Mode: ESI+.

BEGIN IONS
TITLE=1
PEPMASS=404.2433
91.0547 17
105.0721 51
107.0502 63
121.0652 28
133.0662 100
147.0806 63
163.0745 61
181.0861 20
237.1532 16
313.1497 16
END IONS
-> Ion C23H34NO5+, likely [M+H]+ of C23H33NO5; structure open. Observed at 571 s.
Fragment ions: 91.0547 = C7H7+; 107.0502 = C7H7O+; 121.0652 = C8H9O+; 133.0662 = C9H9O+; 147.0806 = C10H11O+; 163.0745 = C10H11O2+; 181.0861 = C10H13O3+

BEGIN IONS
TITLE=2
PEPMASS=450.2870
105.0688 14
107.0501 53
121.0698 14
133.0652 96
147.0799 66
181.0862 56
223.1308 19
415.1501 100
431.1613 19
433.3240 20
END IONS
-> Ion C25H40NO6+, likely [M+NH4]+ of C25H36O6; structure open. Class: Benzene and substituted derivatives. Observed at 572 s.
Fragment ions: 105.0688 = C8H9+; 107.0501 = C7H7O+; 133.0652 = C9H9O+; 147.0799 = C10H11O+; 181.0862 = C10H13O3+

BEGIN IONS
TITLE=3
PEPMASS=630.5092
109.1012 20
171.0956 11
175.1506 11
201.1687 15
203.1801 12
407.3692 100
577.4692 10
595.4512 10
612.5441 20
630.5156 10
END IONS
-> Ion formula probably C39H68NO5+. Observed at 572 s.
Fragment ions: 109.1012 = C8H13+; 203.1801 = C15H23+; 407.3692 = C30H47+; 630.5156 = C39H68NO5+ precursor

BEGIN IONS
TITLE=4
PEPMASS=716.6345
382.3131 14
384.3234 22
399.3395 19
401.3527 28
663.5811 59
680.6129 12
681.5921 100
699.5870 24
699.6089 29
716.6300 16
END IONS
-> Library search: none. No confident formula. Neutral losses: NH3 to 699.6089, 2 H2O to 680.6129. Observed at 572 s.

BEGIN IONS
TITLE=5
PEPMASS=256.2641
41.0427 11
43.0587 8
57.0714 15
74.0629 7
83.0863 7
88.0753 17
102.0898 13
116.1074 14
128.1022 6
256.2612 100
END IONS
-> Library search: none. Candidate ion formulas, none certain: C16H34NO+ (46% of fragment height). Fragments with one fitting formula: 88.0753 C4H10NO+, 83.0863 C6H11+, 57.0714 C4H9+. Observed at 573 s.

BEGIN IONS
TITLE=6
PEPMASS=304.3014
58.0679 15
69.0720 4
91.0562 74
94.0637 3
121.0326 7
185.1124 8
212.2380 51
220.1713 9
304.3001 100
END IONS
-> Ion formula probably C21H38N+. This scan alone may not settle the call. Observed at 573 s.

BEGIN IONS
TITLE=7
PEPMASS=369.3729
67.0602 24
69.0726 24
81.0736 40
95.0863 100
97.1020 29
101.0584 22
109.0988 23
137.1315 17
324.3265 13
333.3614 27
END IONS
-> Composition C24H49O2+; not identified further. This scan alone may not settle the call. Observed at 573 s.

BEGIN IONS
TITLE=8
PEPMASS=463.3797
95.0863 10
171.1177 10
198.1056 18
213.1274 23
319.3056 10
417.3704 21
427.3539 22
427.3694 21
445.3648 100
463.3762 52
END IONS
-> Ion formula probably C29H51O4+. Observed at 574 s.
Fragment ions: 95.0863 = C7H11+; 171.1177 = C13H15+; 213.1274 = C15H17O+; 417.3704 = C28H49O2+ (loss of CH2O2); 445.3648 = C29H49O3+ (loss of H2O); 463.3762 = C29H51O4+ precursor

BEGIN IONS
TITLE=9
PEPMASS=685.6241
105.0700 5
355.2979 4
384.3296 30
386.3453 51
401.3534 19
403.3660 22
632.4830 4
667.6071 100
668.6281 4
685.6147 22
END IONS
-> Ion C44H81N2O3+, likely [M+H]+ of C44H80N2O3; structure open. Class: Fatty Acyls. Observed at 574 s.
Fragment ions: 105.0700 = C8H9+; 384.3296 = C26H42NO+; 386.3453 = C26H44NO+; 401.3534 = C26H45N2O+; 403.3660 = C26H47N2O+
Possible structures for C44H80N2O3 [M+H]+ (probability): CCCCCCCCCCCCCCCCCC(=O)NCc1cccc(CNC(=O)CCCCCCCCCCC(O)CCCCCC)c1, p=0.23; CCCCCCCCCCCCCCCCCC(=O)NCc1cccc(CNC(=O)CCCCCCCCCCCCCCCCCO)c1 (in silico), p=0.03; none of these, p=0.74

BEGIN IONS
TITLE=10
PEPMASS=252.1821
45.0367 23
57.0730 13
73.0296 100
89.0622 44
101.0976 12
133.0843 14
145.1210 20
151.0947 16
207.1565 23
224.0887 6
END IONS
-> Ion formula probably C11H26NO5+. Another ion of the same compound would help confirm this. Much of the strong signal is not assigned to this ion. Observed at 575 s.

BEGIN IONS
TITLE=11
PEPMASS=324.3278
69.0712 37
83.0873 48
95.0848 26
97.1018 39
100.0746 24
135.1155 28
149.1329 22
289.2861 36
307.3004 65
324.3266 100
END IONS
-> Likely the lipid FA 21:1 amide (C21H41NO, [M+H]+). Observed at 575 s.
Fragment ions: 69.0712 = C5H9+; 95.0848 = C7H11+; 97.1018 = C7H13+; 100.0746 = C5H10NO+; 149.1329 = C11H17+ (loss of C10H25NO); 307.3004 = C21H39O+ (loss of NH3); 324.3266 = C21H42NO+ precursor

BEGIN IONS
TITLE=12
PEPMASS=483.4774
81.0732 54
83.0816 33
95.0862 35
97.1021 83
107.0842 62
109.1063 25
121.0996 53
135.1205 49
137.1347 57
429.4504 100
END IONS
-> Tentatively omega-hydroxyhentriacontanoic acid, O=C(O)CCCCCCCCCCCCCCCCCCCCCCCCCCCCCCO or a related isomer (C31H62O3, [M+H]+). Observed at 575 s.

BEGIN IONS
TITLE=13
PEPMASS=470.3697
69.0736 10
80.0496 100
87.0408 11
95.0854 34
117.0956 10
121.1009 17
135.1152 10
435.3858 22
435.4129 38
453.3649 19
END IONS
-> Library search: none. No confident formula. Fragments with one fitting formula: 80.0496 C5H6N+. Observed at 576 s.

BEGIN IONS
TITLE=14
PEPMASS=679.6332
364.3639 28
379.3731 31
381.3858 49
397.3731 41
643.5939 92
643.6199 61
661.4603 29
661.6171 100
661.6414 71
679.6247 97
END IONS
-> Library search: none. No confident formula. Observed at 576 s.

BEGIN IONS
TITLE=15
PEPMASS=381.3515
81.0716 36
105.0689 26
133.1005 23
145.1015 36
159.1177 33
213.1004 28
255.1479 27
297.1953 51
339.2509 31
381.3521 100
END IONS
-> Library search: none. No confident formula. Fragments with one fitting formula: 159.1177 C12H15+, 145.1015 C11H13+. Observed at 577 s.

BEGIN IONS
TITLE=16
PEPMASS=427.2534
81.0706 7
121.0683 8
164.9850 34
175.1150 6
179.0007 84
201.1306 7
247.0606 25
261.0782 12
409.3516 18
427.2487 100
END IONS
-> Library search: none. No confident formula. Fragments with one fitting formula: 81.0706 C6H9+. Observed at 577 s.

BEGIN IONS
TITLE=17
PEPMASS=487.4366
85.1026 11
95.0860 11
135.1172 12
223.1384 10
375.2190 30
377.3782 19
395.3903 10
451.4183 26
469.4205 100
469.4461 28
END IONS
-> Composition C29H59O5+; not identified further. Another ion of the same compound would help confirm this. Observed at 577 s.

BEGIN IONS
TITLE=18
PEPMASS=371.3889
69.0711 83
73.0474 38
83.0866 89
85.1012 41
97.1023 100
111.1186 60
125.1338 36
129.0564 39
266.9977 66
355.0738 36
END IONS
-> Composition C24H51O2+; not identified further. This scan alone may not settle the call. Observed at 578 s.

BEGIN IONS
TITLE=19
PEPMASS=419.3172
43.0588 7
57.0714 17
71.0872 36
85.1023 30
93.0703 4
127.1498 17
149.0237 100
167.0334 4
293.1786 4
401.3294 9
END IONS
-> Likely Diisononyl phthalate, CC(C)CCCCCCOC(=O)c1ccccc1C(=O)OCCCCCCC(C)C or a close isomer (C26H42O4, [M+H]+). Class: Benzene and substituted derivatives. Observed at 578 s.
Fragment ions: 57.0714 = C4H9+; 71.0872 = C5H11+; 85.1023 = C6H13+; 93.0703 = C7H9+; 127.1498 = C9H19+; 149.0237 = C8H5O3+; 167.0334 = C8H7O4+
Possible structures for C26H42O4 [M+H]+ (probability): Diisononyl phthalate, CC(C)CCCCCCOC(=O)c1ccccc1C(=O)OCCCCCCC(C)C, p=0.73; Bis(3,5,5-trimethylhexyl) phthalate, CC(CCOC(=O)c1ccccc1C(=O)OCCC(C)CC(C)(C)C)CC(C)(C)C, p=0.08; none of these, p=0.19

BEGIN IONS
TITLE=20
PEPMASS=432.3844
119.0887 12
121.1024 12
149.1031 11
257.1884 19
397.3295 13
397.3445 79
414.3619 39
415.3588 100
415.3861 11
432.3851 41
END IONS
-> Ion formula probably C28H50NO2+. Observed at 578 s.
Fragment ions: 121.1024 = C9H13+; 397.3445 = C28H45O+ (loss of H2O + NH3); 415.3588 = C28H47O2+ (loss of NH3); 432.3851 = C28H50NO2+ precursor

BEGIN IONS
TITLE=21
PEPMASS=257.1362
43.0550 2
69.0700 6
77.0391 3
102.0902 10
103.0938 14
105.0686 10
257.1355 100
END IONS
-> Composition C11H22NaO5+; not identified further. Another ion of the same compound would help confirm this. Observed at 579 s.

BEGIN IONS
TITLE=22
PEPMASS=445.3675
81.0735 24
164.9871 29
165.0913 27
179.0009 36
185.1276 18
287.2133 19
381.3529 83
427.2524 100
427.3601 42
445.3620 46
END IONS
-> Ion formula probably C29H49O3+. Observed at 579 s.

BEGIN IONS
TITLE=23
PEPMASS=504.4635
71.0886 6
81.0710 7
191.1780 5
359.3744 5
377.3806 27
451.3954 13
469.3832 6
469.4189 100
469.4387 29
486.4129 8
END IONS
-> Ion formula probably C29H62NO5+. Another ion of the same compound would help confirm this. Observed at 579 s.

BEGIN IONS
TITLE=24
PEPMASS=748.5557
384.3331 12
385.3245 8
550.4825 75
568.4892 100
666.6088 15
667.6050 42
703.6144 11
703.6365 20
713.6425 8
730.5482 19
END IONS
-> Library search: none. No confident formula. Neutral losses: H2O to 730.5482, C6H12O6 to 568.4892. Observed at 579 s.

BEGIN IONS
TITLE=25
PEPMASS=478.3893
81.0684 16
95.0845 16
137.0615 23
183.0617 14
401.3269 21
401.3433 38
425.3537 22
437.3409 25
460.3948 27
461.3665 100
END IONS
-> Ion formula probably C29H52NO4+. Observed at 579 s.
Fragment ions: 95.0845 = C7H11+; 401.3433 = C27H45O2+ (loss of C2H7NO2); 461.3665 = C29H49O4+ (loss of NH3)

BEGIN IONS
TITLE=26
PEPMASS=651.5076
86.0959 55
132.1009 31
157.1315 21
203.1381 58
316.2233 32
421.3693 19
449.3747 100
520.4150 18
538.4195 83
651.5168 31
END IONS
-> Ion C36H67N4O6+, likely [M+H]+ of C36H66N4O6; structure open. Class: Carboxylic acids and derivatives. Observed at 579 s.
Fragment ions: 86.0959 = C5H12N+; 203.1381 = C9H19N2O3+; 316.2233 = C15H30N3O4+; 421.3693 = C27H49O3+; 538.4195 = C30H56N3O5+ (loss of C6H11NO)

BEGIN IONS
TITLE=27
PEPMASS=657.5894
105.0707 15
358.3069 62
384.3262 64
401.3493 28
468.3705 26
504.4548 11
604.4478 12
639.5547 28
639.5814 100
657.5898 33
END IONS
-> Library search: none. Candidate ion formulas, none certain: C37H77N4O5+ (68% of fragment height). Neutral losses: H2O to 639.5814. Fragments with one fitting formula: 105.0707 C8H9+. Observed at 579 s.

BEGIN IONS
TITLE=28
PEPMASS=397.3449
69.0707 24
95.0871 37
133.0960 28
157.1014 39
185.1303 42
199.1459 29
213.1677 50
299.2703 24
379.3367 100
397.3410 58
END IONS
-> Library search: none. No confident formula. Neutral losses: H2O to 379.3367. Fragments with one fitting formula: 157.1014 C12H13+, 133.0960 C5H13N2O2+, 95.0871 C7H11+, 69.0707 C5H9+. Observed at 580 s.

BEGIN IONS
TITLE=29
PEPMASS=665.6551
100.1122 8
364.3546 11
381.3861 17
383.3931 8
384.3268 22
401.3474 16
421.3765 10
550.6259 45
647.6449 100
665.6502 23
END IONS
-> Ion formula probably C42H85N2O3+. Observed at 580 s.
Fragment ions: 100.1122 = C6H14N+; 381.3861 = C24H49N2O+; 550.6259 = C38H80N+ (loss of C4H5NO3); 647.6449 = C42H83N2O2+ (loss of H2O); 665.6502 = C42H85N2O3+ precursor

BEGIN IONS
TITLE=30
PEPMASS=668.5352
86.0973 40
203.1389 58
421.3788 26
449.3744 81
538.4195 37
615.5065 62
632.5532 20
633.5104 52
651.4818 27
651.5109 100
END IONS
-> Ion C36H70N5O6+, likely [M+NH4]+ of C36H66N4O6; structure open. Observed at 580 s.
Fragment ions: 86.0973 = C5H12N+; 203.1389 = C9H19N2O3+; 538.4195 = C30H56N3O5+ (loss of C6H14N2O); 615.5065 = C33H67N4O6+ (loss of C3H3N); 651.5109 = C36H67N4O6+ (loss of NH3)

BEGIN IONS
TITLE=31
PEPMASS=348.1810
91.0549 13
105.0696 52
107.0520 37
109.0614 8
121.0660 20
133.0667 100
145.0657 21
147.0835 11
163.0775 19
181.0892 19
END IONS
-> Composition C19H26NO5+; not identified further. This scan alone may not settle the call. Much of the strong signal is not assigned to this ion. Observed at 580 s.

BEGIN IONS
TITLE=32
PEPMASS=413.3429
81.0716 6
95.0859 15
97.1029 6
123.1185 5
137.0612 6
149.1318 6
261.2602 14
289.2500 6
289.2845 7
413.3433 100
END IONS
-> Composition C28H45O2+; not identified further. This scan alone may not settle the call. Observed at 582 s.

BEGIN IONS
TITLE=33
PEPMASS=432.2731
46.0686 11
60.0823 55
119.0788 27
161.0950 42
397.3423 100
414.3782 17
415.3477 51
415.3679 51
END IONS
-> Ion formula probably C25H38NO5+. Another ion of the same compound would help confirm this. Observed at 582 s.

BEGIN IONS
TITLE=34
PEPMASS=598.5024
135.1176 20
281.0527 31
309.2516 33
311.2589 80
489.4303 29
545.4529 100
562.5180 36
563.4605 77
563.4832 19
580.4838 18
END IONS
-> Ion formula probably C35H68NO6+. Observed at 582 s.
Fragment ions: 135.1176 = C10H15+; 311.2589 = C19H35O3+; 489.4303 = C32H57O3+ (loss of C3H11NO3); 545.4529 = C35H61O4+ (loss of 2 H2O + NH3)
Possible structures for C35H64O6 [M+NH4]+ (probability): CCCCCCCCCCCCC(O)C1CCC(C(O)CCCCCCCCCCC2CC(CC(C)=O)C(=O)O2)O1, p=0.09; Giganin, CCCCCCCCCCCCCCC(O)C(O)CCC=CCCC(O)CCCCCC(O)CC1=CC(C)OC1=O, p=0.07; Corossoline, CCCCCCCCCCCCC(O)C1CCC(C(O)CCCCC(O)CCCCCCCC2=CC(C)OC2=O)O1, p=0.06; 4-deoxyannoreticuin, CCCCCCCCCCCCC(O)C1CCC(C(O)CCCCCC(O)CCCCCCC2=CC(C)OC2=O)O1, p=0.03; none of these, p=0.75

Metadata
Source given for the study: unidentified soil organisms
MS platform: TripleTOF 5600
Material: soil
Method: positive mode, TripleTOF 5600
Data set: Nitrogen deposition soil samples
Tags: untargeted soil metabolomics
